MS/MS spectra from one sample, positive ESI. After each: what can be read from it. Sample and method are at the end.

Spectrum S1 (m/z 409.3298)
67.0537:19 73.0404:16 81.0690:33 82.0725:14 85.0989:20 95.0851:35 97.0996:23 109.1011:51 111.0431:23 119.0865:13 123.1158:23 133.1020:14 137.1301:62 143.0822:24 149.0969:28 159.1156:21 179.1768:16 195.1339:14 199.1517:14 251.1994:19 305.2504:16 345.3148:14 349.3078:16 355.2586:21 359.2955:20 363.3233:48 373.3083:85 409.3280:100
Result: Mass differences fit 2 H2O to 373.3083, CH2O2 + H2O to 345.3148. Small ions: 123.1158 C9H15+, 109.1011 C8H13+, 95.0851 C7H11+, 81.0690 C6H9+, 67.0537 C5H7+.

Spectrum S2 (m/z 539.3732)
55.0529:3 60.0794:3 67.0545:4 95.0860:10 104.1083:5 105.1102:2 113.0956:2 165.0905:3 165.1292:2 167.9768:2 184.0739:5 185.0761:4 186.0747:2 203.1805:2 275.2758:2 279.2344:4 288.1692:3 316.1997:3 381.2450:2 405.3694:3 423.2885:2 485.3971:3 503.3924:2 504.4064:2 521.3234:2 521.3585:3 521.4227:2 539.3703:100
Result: Small ions: 95.0860 C7H11+, 67.0545 C5H7+.

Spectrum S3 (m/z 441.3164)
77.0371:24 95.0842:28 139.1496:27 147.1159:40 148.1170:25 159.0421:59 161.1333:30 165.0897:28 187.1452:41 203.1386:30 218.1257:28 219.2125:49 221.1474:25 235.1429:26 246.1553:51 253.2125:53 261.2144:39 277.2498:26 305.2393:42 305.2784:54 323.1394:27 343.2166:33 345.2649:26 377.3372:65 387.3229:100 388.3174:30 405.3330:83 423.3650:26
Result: Small ions: 147.1159 C11H15+.

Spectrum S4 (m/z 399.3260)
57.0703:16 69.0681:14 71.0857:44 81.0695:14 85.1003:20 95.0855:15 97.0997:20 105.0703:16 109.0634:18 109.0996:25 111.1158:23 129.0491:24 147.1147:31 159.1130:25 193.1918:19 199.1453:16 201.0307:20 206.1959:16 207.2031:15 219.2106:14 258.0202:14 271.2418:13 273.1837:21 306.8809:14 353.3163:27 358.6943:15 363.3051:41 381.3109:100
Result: Mass differences fit 2 H2O to 363.3051. Small ions: 111.1158 C8H15+, 105.0703 C8H9+, 95.0855 C7H11+, 85.1003 C6H13+, 81.0695 C6H9+, 71.0857 C5H11+, 57.0703 C4H9+.

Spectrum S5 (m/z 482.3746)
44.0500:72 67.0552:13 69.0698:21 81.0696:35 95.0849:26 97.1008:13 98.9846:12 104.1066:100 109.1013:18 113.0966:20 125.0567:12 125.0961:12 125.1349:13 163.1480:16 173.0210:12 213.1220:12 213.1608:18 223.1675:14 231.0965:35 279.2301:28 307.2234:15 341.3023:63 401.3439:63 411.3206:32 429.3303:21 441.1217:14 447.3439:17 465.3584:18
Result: Small ions: 163.1480 C12H19+, 125.0961 C8H13O+, 113.0966 C7H13O+, 109.1013 C8H13+, 104.1066 C5H14NO+, 97.1008 C7H13+, 95.0849 C7H11+, 81.0696 C6H9+, 69.0698 C5H9+, 44.0500 C2H6N+. Commonly read as 104.1066 (choline), though other structures fit.

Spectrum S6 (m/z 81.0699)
41.0393:100[C3H5+] 46.9685:9 53.0393:56[C4H5+] 55.0530:7 62.9639:35 65.0393:10[C5H5+] 77.0366:25 79.0542:53 81.0713:20
Result: Best ion formula, uncertain: C6H9+. (p = 0.73).

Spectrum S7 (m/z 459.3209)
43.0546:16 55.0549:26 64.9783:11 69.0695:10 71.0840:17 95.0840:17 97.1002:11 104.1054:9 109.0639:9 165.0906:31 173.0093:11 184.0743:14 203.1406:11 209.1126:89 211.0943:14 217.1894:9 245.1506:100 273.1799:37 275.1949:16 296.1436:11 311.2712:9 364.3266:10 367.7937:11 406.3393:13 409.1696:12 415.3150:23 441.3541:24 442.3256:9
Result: Small ions: 69.0695 C5H9+, 55.0549 C4H7+, 43.0546 C3H7+.

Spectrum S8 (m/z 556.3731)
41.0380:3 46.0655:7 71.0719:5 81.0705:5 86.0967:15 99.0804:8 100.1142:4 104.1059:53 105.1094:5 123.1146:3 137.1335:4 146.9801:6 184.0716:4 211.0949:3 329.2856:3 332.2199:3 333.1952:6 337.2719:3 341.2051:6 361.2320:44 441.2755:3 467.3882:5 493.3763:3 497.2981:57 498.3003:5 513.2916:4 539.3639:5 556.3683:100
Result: Small ions: 99.0804 C6H11O+, 86.0967 C5H12N+, 81.0705 C6H9+, 46.0655 C2H8N+, 41.0380 C3H5+.

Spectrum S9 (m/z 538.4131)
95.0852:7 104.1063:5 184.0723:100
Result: Small ions: 104.1063 C5H14NO+, 95.0852 C7H11+.

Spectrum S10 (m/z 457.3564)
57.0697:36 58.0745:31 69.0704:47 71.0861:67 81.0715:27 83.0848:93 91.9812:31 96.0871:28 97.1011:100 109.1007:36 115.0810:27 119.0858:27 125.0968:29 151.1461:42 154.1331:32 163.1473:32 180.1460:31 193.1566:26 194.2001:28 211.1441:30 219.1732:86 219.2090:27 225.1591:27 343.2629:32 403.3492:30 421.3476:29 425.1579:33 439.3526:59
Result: Small ions: 163.1473 C12H19+, 154.1331 C8H16N3+, 125.0968 C8H13O+, 119.0858 C9H11+, 109.1007 C8H13+, 97.1011 C7H13+, 83.0848 C6H11+, 71.0861 C5H11+, 69.0704 C5H9+, 57.0697 C4H9+.

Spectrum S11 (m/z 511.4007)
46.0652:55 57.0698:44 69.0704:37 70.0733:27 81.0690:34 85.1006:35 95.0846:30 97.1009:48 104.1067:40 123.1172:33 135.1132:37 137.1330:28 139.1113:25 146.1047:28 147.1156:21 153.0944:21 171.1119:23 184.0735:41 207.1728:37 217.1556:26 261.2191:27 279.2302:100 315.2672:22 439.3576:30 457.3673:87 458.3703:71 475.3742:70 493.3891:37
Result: Mass differences fit H2O to 493.3891. Small ions: 137.1330 C10H17+, 123.1172 C9H15+, 104.1067 C5H14NO+, 97.1009 C7H13+, 95.0846 C7H11+, 85.1006 C6H13+, 81.0690 C6H9+, 69.0704 C5H9+, 57.0698 C4H9+, 46.0652 C2H8N+. Commonly read as 104.1067 (choline), though other structures fit.

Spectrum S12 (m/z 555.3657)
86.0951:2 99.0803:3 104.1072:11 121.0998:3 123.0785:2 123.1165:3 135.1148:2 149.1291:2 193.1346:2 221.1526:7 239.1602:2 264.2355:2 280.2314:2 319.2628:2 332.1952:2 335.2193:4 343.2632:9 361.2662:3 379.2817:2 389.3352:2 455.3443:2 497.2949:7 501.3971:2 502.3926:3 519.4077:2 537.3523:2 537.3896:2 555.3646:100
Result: Small ions: 123.1165 C9H15+, 104.1072 C5H14NO+, 99.0803 C6H11O+. Commonly read as 104.1072 (choline), though other structures fit.

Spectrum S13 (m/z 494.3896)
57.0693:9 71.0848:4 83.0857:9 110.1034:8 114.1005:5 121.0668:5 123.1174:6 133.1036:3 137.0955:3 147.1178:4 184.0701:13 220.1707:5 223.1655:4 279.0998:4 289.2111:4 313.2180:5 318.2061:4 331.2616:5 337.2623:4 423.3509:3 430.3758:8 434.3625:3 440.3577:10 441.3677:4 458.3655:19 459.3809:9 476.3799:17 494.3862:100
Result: Mass differences fit H2O to 476.3799, 3 H2O to 440.3577, CH2O2 + H2O to 430.3758. Small ions: 123.1174 C9H15+, 83.0857 C6H11+, 71.0848 C5H11+, 57.0693 C4H9+.

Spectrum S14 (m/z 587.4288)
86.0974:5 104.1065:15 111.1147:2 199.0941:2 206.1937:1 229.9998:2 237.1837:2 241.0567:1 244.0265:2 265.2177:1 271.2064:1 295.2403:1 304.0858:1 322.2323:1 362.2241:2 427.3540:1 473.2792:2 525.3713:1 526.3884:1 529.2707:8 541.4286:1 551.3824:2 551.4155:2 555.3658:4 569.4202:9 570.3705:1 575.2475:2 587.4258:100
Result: Mass differences fit H2O to 569.4202. Small ions: 104.1065 C5H14NO+. Commonly read as 104.1065 (choline), though other structures fit.

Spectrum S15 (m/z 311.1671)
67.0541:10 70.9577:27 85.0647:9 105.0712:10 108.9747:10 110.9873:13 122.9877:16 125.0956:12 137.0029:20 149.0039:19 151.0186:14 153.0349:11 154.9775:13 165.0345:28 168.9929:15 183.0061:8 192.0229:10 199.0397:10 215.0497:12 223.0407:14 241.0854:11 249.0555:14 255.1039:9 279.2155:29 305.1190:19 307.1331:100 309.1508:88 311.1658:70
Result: Small ions: 85.0647 C5H9O+, 67.0541 C5H7+.

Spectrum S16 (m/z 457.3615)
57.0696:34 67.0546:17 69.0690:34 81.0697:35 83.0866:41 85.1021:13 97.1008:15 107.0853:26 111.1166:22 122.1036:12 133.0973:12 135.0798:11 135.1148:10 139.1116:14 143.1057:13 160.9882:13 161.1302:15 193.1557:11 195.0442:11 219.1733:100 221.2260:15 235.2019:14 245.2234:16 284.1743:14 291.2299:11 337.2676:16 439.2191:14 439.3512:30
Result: Mass differences fit H2O to 439.3512. Small ions: 139.1116 C9H15O+, 133.0973 C5H13N2O2+, 111.1166 C8H15+, 107.0853 C8H11+, 97.1008 C7H13+, 81.0697 C6H9+, 69.0690 C5H9+, 67.0546 C5H7+, 57.0696 C4H9+.

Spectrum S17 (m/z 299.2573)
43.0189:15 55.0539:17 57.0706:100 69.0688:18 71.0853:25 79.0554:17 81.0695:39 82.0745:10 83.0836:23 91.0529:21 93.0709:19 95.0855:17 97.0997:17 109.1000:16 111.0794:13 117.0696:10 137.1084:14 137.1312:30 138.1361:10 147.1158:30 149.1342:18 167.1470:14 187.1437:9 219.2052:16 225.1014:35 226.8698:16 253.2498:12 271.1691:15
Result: Composition C18H35O3+; not identified further.

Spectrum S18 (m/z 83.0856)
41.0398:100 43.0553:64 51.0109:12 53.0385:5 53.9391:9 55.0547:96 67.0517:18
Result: Best ion formula, uncertain: C6H11+. The call may need more than this one scan.

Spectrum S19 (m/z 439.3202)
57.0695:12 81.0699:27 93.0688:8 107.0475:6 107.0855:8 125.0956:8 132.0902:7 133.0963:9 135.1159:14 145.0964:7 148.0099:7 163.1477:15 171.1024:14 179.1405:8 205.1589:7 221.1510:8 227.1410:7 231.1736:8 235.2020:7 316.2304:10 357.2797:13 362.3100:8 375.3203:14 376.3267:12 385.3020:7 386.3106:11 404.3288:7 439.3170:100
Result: Small ions: 163.1477 C12H19+, 145.0964 C6H13N2O2+, 135.1159 C10H15+, 133.0963 C5H13N2O2+, 107.0855 C8H11+, 81.0699 C6H9+, 57.0695 C4H9+.

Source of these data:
Sample origin: Homo sapiens
MS platform: 6545 Q-TOF LC/MS
Project: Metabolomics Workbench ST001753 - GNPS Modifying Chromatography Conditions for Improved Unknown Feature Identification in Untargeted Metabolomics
